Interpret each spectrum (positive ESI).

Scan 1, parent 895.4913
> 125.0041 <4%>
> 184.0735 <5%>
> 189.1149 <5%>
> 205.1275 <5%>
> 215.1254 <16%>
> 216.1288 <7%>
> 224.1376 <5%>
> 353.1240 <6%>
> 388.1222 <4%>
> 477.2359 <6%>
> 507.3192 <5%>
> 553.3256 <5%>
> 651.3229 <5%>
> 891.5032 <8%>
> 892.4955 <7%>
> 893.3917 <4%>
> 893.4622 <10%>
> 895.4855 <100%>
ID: No annotation. Elutes at 4.5 min.

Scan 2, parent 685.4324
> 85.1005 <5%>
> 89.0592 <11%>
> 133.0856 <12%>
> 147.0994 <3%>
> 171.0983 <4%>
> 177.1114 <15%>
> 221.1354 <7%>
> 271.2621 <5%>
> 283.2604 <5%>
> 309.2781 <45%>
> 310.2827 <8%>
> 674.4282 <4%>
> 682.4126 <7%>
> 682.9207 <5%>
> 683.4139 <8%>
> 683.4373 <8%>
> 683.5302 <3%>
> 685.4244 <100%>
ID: Fragments with one fitting formula: 133.0856 C6H13O3+, 89.0592 C4H9O2+, 85.1005 C6H13+. Elutes at 7.0 min.

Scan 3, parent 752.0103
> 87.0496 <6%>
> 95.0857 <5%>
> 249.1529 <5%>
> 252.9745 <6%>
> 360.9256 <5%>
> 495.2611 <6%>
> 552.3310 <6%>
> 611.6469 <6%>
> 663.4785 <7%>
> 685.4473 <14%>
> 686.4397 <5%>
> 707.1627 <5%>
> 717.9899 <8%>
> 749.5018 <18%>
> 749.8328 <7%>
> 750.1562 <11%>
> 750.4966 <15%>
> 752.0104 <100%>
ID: Fragments with one fitting formula: 95.0857 C7H11+. Elutes at 10.1 min.

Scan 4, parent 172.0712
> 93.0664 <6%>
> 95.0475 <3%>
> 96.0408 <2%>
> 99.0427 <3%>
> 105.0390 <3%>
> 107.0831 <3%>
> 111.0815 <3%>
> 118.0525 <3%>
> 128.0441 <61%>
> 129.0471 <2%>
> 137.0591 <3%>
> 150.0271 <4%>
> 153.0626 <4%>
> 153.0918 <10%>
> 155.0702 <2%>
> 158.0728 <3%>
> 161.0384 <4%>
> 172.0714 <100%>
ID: Ion formula probably C6H10N3O3+. Elutes at 0.6 min.

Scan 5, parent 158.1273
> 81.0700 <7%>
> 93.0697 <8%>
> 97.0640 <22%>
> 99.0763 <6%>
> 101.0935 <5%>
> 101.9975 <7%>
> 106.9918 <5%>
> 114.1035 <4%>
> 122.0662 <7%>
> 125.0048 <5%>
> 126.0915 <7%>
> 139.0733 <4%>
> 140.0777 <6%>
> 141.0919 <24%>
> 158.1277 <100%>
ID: Fragments with one fitting formula: 126.0915 C7H12NO+, 81.0700 C6H9+. Elutes at 1.3 min.

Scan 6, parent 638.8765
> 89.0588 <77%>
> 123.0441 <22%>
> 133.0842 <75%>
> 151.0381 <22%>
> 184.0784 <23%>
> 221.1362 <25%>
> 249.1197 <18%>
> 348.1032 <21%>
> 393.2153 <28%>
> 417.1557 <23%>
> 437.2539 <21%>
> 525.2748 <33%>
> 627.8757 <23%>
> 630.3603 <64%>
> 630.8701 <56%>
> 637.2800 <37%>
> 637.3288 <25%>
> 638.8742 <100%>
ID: Fragments with one fitting formula: 123.0441 C7H7O2+, 89.0588 C4H9O2+. Elutes at 3.4 min.
